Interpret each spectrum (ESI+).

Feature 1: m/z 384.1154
136.0638:68
136.0782:39
155.0544:37
156.0536:37
162.0765:262 (C6H12NO4+)
163.0824:40
164.0587:37
180.0363:31
188.0537:121 (C5H8N4O4+•)
190.0793:31
192.0606:48
193.0538:79
213.0084:55
218.0880:40 (C6H12N5O4+)
226.0138:51
234.0623:309
252.0175:42
252.0729:988 (C9H10N5O4+)
253.0470:35
253.0804:117
253.9430:29
259.0998:53
271.9291:27
278.0266:27
281.9558:39
293.9944:68
311.1857:43
312.8954:40
313.2073:48
328.9694:42
331.2270:31
345.9718:29
375.8415:51
381.0165:26
382.1820:47
384.1162:999 (C14H18N5O8+ (precursor))
Call: [M+H]+ of C14H17N5O8; best candidate, uncertain: S-N6-succinyladenosine, O=C(O)CC(Nc1ncnc2c1ncn2C1OC(CO)C(O)C1O)C(=O)O. Likely class: Purine nucleosides. RT = 1.4 min.
Ranked candidates for C14H17N5O8 [M+H]+: 51% S-N6-succinyladenosine, O=C(O)CC(Nc1ncnc2c1ncn2C1OC(CO)C(O)C1O)C(=O)O; 49% something else

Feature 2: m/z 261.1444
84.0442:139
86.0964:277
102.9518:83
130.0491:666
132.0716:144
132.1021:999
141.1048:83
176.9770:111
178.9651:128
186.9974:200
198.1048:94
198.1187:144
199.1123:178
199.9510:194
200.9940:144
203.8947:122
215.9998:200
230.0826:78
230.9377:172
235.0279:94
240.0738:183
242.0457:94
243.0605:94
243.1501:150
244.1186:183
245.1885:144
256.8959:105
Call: Neutral losses: NH3 to 244.1186, C5H7NO3 to 132.1021. Low-mass fragments fit 132.1021 C6H14NO2+, 86.0964 C5H12N+, 84.0442 C4H6NO+. Formula: undetermined. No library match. RT = 1.6 min

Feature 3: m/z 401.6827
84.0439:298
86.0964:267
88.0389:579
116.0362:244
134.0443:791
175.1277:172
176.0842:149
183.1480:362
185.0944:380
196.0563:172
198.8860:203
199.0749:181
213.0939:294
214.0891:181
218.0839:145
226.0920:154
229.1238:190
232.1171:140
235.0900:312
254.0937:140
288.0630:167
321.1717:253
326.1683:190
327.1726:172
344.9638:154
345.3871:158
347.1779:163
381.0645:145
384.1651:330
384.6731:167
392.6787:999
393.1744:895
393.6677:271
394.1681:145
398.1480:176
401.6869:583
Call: Low-mass fragments fit 88.0389 C3H6NO2+, 86.0964 C5H12N+, 84.0439 C4H6NO+. Formula: undetermined. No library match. RT = 1.6 min

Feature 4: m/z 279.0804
86.0062:134 (C3H4NS+)
86.0962:54
93.0565:54
100.0218:104 (C4H6NS+)
109.0989:41
120.0808:51 (C8H10N+)
131.9807:51
132.0115:658 (C4H6NO2S+)
132.0781:44
134.0592:206
146.0251:75
146.0599:124 (C9H8NO+)
148.0421:46 (C5H10NO2S+)
148.0759:999 (C9H10NO+)
149.0790:160
160.0795:124
163.9929:42
164.9611:85
172.0209:49 (C10H6NS+)
173.0706:66 (C10H9N2O+)
174.0822:59
190.0341:520
192.0255:76
192.0496:217
193.0013:42
193.0540:56
205.0833:42
209.9284:58
221.0837:51
232.0590:42
240.9994:65
247.1234:48
251.1098:59
254.9678:42
269.0972:46
279.0788:550 (C13H15N2O3S+ (precursor))
Call: Ion formula probably C13H15N2O3S+. The call may need more than this one scan. RT = 1.6 min.
Ranked candidates for C13H14N2O3S [M+H]+: 35% O=C(O)C1CSC(Cc2c[nH]c3ccc(O)cc23)N1; 65% something else

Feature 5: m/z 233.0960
87.0306:42
112.1105:83
115.0351:58
115.0574:44 (C6H11S+)
118.9759:42
130.0464:25
130.0684:604 (C6H12NS+)
130.0924:51
132.0653:41 (C5H10NO3+)
134.9643:46
143.0576:39
160.0006:62
162.0199:74
164.9860:30
168.9532:53
177.0372:60
186.1483:64
191.0134:35
192.9636:42
208.9703:30
209.9834:41
214.0626:34
216.0735:78
219.0966:35
233.0950:999 (C9H17N2O3S+ (precursor))
Call: C9H17N2O3S+; most likely C9H16N2O3S as [M+H]+. No structure assigned. Likely class: Carboxylic acids and derivatives. A better scan would help confirm this. RT = 1.7 min

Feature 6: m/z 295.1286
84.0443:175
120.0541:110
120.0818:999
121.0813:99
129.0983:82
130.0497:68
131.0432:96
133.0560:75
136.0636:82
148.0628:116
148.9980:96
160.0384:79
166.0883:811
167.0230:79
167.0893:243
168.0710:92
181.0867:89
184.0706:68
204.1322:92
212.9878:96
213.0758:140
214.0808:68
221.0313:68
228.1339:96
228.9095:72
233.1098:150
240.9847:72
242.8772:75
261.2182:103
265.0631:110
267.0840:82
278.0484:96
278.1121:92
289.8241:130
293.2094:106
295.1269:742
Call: Low-mass fragments fit 130.0497 C5H8NO3+, 84.0443 C4H6NO+. Formula: undetermined. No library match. RT = 1.7 min

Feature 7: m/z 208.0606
116.0276:56
117.0551:28
134.0549:42
144.0471:45
148.0332:73
148.9946:56
161.0249:80
161.0480:52
162.0552:999 (C9H8NO2+ loss of CH2O2)
162.1586:99
163.0256:47
163.0586:52
163.8824:54
167.0253:56
170.0795:31
181.1333:47
185.0261:33
190.0499:430 (C10H8NO3+ loss of H2O)
191.0548:110
208.0600:421 (C10H10NO4+ (precursor))
Call: Ion formula probably C10H10NO4+. Another ion of the same compound would help confirm this. RT = 1.8 min

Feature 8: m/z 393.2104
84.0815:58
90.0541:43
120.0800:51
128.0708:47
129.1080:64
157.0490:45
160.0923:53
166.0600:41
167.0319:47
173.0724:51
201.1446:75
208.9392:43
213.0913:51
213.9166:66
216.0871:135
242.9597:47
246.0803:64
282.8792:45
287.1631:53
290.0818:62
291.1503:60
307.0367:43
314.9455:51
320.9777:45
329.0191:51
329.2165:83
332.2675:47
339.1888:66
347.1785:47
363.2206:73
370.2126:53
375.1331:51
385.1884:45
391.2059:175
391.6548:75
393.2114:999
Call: Low-mass fragments fit 128.0708 C6H10NO2+, 84.0815 C5H10N+. Formula: undetermined. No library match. RT = 2.0 min

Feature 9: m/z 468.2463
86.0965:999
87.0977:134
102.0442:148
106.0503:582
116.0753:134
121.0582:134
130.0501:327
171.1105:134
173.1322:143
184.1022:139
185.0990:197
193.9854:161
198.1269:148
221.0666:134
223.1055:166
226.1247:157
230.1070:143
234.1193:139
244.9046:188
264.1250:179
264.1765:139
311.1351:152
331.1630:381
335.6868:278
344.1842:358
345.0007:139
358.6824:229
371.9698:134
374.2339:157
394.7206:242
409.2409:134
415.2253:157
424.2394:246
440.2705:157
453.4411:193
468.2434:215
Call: Low-mass fragments fit 173.1322 C13H17+, 130.0501 C5H8NO3+, 106.0503 C3H8NO3+, 86.0965 C5H12N+. Formula: undetermined. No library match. RT = 2.1 min

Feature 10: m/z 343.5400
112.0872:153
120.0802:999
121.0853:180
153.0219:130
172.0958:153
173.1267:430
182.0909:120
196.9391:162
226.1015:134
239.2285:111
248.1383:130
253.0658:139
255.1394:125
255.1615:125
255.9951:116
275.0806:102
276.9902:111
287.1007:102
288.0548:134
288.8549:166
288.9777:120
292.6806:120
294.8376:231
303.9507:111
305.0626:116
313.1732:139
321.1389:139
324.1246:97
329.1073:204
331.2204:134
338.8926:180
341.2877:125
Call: Low-mass fragments fit 120.0802 C8H10N+, 112.0872 C5H10N3+. Formula: undetermined. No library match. RT = 2.2 min

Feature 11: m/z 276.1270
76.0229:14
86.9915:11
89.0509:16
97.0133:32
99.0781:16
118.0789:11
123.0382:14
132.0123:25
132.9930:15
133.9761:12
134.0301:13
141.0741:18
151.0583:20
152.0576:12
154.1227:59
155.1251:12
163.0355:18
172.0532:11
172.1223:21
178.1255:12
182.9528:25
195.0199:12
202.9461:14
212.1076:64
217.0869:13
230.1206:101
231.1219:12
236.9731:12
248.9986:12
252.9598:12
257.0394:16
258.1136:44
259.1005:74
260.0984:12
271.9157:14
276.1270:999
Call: C12H22NO4S+; most likely C12H21NO4S as [M+H]+. No structure assigned. RT = 2.4 min

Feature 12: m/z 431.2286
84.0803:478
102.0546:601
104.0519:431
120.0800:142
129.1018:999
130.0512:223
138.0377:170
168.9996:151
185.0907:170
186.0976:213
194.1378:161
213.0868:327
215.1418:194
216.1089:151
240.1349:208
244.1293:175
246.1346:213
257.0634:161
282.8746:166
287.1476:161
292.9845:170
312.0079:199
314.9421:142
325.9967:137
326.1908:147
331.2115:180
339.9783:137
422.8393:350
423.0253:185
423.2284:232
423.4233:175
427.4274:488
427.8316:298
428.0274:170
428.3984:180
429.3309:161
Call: Low-mass fragments fit 102.0546 C4H8NO2+, 84.0803 C5H10N+. Formula: undetermined. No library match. RT = 2.5 min

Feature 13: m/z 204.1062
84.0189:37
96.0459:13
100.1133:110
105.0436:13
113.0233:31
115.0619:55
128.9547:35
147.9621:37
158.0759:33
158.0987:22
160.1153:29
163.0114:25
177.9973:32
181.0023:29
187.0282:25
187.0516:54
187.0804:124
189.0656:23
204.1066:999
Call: Ion formula C9H18NO2S+; adduct and structure open. A better scan would help confirm this. RT = 2.5 min

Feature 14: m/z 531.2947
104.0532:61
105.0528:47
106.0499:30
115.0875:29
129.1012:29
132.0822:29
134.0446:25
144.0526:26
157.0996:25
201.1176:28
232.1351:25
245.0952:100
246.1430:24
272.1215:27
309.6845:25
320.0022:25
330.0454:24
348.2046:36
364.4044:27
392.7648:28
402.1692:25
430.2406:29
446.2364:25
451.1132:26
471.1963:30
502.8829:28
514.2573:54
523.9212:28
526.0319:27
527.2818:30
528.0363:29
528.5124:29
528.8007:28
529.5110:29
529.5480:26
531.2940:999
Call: Low-mass fragments fit 115.0875 C5H11N2O+, 106.0499 C3H8NO3+. Formula: undetermined. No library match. RT = 2.6 min

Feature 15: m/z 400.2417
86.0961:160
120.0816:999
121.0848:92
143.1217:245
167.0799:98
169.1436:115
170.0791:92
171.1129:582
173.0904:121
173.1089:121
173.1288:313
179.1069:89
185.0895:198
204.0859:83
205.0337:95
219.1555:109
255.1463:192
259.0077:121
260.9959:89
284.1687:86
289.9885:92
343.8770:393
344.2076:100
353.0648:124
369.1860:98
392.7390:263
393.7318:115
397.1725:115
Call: Low-mass fragments fit 173.1288 C8H17N2O2+, 120.0816 C8H10N+, 86.0961 C5H12N+. Formula: undetermined. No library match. RT = 2.6 min

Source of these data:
Organism: Mus musculus
Instrument: Bruker impact HD (Q-TOF)
Preparation in this study: Untargeted LC-MS/MS on a Bruker impact HD Q-TOF of extracts from maternal and fetal tissues, serum, urine, feces and cecal content.
Material: maternal small intestine
Time: embryonic day 17.5
Dataset: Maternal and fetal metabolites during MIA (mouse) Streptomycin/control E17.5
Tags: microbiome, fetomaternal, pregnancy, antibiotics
